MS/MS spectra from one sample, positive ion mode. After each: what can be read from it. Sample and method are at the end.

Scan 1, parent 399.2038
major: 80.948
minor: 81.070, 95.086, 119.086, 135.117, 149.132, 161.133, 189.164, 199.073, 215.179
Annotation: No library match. No formula scored well. Low-mass fragments fit 161.133 C12H17+, 149.132 C11H17+, 135.117 C10H15+, 119.086 C9H11+, 95.086 C7H11+, 81.070 C6H9+. Elutes at 6.6 min.

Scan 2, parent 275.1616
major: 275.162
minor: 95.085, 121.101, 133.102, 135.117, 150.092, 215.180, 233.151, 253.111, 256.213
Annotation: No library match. No formula scored well. Losses from the precursor: C2H2O to 233.151. Low-mass fragments fit 135.117 C10H15+, 133.102 C10H13+, 121.101 C9H13+, 95.085 C7H11+. Elutes at 4.5 min.

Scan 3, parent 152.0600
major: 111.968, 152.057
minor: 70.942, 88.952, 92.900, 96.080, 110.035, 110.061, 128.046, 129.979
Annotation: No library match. No formula scored well. Elutes at 0.8 min.

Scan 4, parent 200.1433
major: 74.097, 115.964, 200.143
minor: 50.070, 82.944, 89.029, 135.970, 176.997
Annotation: Likely inorganic or metal-containing ion. This scan alone may not settle the call. Elutes at 9.9 min.

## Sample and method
Sample origin: Rattus
Instrument: Q Exactive
Preparation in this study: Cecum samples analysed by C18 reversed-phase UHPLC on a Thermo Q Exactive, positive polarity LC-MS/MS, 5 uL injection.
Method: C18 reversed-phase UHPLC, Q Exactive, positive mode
Material: cecum
Dataset: SEED - Rat Cecum
